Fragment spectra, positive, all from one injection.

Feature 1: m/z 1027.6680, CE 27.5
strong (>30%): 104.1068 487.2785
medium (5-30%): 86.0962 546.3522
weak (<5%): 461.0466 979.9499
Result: Small ions: 104.1068 C5H14NO+, 86.0962 C5H12N+. tR 7.6 min.

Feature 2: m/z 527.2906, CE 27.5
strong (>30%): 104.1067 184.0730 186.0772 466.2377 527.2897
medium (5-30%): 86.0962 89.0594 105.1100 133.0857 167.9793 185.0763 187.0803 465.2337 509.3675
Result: Small ions: 133.0857 C6H13O3+, 104.1067 C5H14NO+, 89.0594 C4H9O2+, 86.0962 C5H12N+. tR 8.0 min.

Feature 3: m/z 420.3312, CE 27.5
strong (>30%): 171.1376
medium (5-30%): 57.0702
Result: C22H46NO6+; most likely C22H42O6 as [M+NH4]+. No structure assigned. (p = 0.85). tR 7.6 min.
Possible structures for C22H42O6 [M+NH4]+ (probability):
  Triethylene glycol bis(2-ethylhexanoate), CCCCC(CC)C(=O)OCCOCCOCCOC(=O)C(CC)CCCC: 0.30
  CCCC(CCC)C(=O)OCCOCCOCCOC(=O)C(CCC)CCC (in silico): 0.06
  none of these: 0.64
Annotated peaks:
  57.0702 C4H9+
  171.1376 C10H19O2+

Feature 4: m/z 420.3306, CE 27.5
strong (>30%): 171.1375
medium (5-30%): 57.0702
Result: C22H46NO6+; most likely C22H42O6 as [M+NH4]+. No structure assigned. (p = 0.85). tR 7.9 min.
Possible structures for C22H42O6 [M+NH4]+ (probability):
  Triethylene glycol bis(2-ethylhexanoate), CCCCC(CC)C(=O)OCCOCCOCCOC(=O)C(CC)CCCC: 0.30
  CCCC(CCC)C(=O)OCCOCCOCCOC(=O)C(CCC)CCC (in silico): 0.06
  none of these: 0.64
Annotated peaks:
  57.0702 C4H9+
  171.1375 C10H19O2+

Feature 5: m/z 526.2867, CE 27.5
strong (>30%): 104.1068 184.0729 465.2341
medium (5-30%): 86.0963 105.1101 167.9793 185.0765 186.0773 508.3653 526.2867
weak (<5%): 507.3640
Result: Small ions: 104.1068 C5H14NO+, 86.0963 C5H12N+. The spectrum may be mixed. tR 7.9 min.

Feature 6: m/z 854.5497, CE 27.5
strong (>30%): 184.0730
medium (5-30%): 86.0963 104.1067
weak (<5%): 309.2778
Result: Ion formula probably C46H81NO11P+. This scan alone may not settle the call. (p = 0.73). tR 7.6 min.
Possible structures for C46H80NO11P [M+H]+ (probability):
  PC(18:4(6Z,9Z,12Z,15Z)/PGF1alpha), CCC=CCC=CCC=CCC=CCCCCC(=O)OCC(COP(=O)([O-])OCC[N+](C)(C)C)OC(=O)CCCCCCC1C(O)CC(O)C1C=CC(O)CCCCC: 0.15
  none of these: 0.85
Annotated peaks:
  86.0963 C5H12N+
  104.1067 C5H14NO+
  309.2778 C20H37O2+

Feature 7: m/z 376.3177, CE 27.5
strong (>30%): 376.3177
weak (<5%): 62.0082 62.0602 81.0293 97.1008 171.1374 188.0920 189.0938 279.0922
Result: Ion formula C22H43NNaO2+; adduct and structure open. This ion alone may not settle the call. tR 7.7 min.

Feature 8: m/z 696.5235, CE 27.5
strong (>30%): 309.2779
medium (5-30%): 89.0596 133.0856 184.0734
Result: Tentatively CCCCCCCCC=CCCCCCCCC(=O)OCCOCCOCCOCCOCCOCCOCCOCCOCCO or a related isomer (C36H70O11, [M+NH4]+). Class: Fatty Acyls. (p = 0.64). tR 7.9 min.
Possible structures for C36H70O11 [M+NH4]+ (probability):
  CCCCCCCCC=CCCCCCCCC(=O)OCCOCCOCCOCCOCCOCCOCCOCCOCCO: 0.64
  none of these: 0.36
Annotated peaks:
  89.0596 C4H9O2+
  133.0856 C6H13O3+
  309.2779 C20H37O2+

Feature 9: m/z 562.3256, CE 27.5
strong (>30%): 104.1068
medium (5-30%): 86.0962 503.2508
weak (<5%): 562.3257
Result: Tentatively the lipid LPC 18:0 (C26H54NO7P, [M+K]+). (p = 0.56). tR 8.0 min.
Annotated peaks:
  86.0962 C5H12N+
  104.1068 C5H14NO+
  503.2508 C23H45KO7P+
  562.3257 C26H54KNO7P+ (precursor)

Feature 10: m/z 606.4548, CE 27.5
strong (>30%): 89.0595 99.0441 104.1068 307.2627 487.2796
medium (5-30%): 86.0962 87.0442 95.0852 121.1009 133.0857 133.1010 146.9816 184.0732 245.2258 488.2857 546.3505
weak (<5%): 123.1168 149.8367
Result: Small ions: 133.1010 C10H13+, 133.0857 C6H13O3+, 121.1009 C9H13+, 104.1068 C5H14NO+, 99.0441 C5H7O2+, 95.0852 C7H11+, 89.0595 C4H9O2+, 87.0442 C4H7O2+, 86.0962 C5H12N+. tR 7.4 min.

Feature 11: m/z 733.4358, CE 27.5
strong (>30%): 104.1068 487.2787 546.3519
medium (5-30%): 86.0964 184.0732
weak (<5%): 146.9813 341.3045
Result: Small ions: 104.1068 C5H14NO+, 86.0964 C5H12N+. tR 7.8 min.

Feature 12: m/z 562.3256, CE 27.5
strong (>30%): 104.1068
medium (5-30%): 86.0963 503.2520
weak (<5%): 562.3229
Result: Tentatively the lipid LPC 18:0 (C26H54NO7P, [M+K]+). (p = 0.56). tR 7.8 min.
Annotated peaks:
  86.0963 C5H12N+
  104.1068 C5H14NO+
  503.2520 C23H45KO7P+
  562.3229 C26H54KNO7P+ (precursor)

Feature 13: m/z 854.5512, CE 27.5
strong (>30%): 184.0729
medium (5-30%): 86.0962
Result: Ion formula probably C46H81NO11P+. (p = 0.72). tR 8.0 min.
Annotated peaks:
  86.0962 C5H12N+

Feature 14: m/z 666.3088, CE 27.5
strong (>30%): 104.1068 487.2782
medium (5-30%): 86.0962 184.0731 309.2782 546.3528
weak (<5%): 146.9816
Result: Small ions: 104.1068 C5H14NO+, 86.0962 C5H12N+. tR 7.6 min.

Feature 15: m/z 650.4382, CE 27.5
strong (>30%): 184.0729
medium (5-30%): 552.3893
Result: Tentatively the lipid PC 25:1;O (C33H64NO9P, [M+H]+). (p = 0.51). tR 7.9 min.

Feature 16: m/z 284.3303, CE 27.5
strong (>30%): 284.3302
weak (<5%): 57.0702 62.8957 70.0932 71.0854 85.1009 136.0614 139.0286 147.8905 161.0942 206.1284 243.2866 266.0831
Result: Ion formula C19H42N+; adduct and structure open. This scan alone may not settle the call. tR 7.7 min.

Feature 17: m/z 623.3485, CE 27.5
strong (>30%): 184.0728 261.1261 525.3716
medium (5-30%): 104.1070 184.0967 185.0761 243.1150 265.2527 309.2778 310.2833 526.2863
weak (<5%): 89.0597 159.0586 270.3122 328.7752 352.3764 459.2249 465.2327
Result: Neutral losses: H3PO4 to 525.3716. Small ions: 104.1070 C5H14NO+. tR 7.7 min.

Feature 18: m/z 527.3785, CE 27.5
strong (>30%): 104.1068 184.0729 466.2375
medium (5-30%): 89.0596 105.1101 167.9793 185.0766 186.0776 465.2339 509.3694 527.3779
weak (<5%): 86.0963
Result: Small ions: 104.1068 C5H14NO+, 89.0596 C4H9O2+. The spectrum may be mixed. tR 8.0 min.

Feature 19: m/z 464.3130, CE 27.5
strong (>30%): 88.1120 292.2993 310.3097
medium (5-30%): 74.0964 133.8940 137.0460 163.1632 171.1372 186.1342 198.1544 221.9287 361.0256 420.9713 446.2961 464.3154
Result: Probably LPE O-18:2, C23H46NO6P, as [M+H]+. (p = 0.86). tR 7.7 min.
Annotated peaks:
  74.0964 C4H12N+
  88.1120 C5H14N+
  137.0460 C7H7NO2+•
  171.1372 C10H19O2+
  292.2993 C20H38N+
  310.3097 C20H40NO+
  464.3154 C23H47NO6P+ (precursor)

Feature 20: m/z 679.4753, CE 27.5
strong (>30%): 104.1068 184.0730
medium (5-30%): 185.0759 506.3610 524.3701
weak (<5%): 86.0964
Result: Small ions: 104.1068 C5H14NO+. Formula candidates: C33H68N4O8P+ (100% of fragment height). tR 7.6 min.

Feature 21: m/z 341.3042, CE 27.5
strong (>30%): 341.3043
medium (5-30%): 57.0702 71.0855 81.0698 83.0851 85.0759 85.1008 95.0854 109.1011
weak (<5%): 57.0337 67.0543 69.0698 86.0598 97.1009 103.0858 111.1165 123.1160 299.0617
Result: Probably MG 18:0, C21H42O4, as [M+H-H2O]+. (p = 0.90). tR 7.7 min.
Annotated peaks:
  57.0337 C3H5O+
  57.0702 C4H9+
  67.0543 C5H7+
  69.0698 C5H9+
  71.0855 C5H11+
  81.0698 C6H9+
  83.0851 C6H11+
  85.1008 C6H13+
  95.0854 C7H11+
  97.1009 C7H13+
  109.1011 C8H13+
  111.1165 C8H15+
  123.1160 C9H15+
  341.3043 C21H41O3+ (precursor)

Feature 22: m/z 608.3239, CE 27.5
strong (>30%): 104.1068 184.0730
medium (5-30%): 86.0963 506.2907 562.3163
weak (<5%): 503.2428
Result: Small ions: 104.1068 C5H14NO+, 86.0963 C5H12N+. tR 7.6 min.

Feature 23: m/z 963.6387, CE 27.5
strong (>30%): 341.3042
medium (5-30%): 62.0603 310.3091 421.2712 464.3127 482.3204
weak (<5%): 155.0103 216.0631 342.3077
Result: Ion formula probably C46H97N2O14P2+. Class: Glycerophospholipids. (p = 0.89). tR 7.8 min.
Annotated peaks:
  62.0603 C2H8NO+
  310.3091 C20H40NO+
  341.3042 C21H41O3+
  421.2712 C21H42O6P+
  464.3127 C23H47NO6P+

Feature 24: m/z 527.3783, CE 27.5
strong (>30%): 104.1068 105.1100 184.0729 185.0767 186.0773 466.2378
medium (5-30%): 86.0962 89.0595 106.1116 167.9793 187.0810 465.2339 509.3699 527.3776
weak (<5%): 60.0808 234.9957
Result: Small ions: 104.1068 C5H14NO+, 89.0595 C4H9O2+, 86.0962 C5H12N+. tR 7.8 min.

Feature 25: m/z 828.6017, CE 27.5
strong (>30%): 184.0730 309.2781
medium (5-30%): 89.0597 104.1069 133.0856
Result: Small ions: 133.0856 C6H13O3+, 104.1069 C5H14NO+, 89.0597 C4H9O2+. tR 7.7 min.

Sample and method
Acquired on: Thermo Q Exactive Orbitrap
Run details: run type: pooled QC; method: positive mode; chromatography: Reversed phase; Imtakt Cadenza CD-C18 (150 x 2.1mm, 3um); material: Heart; sample source: Heart
Project: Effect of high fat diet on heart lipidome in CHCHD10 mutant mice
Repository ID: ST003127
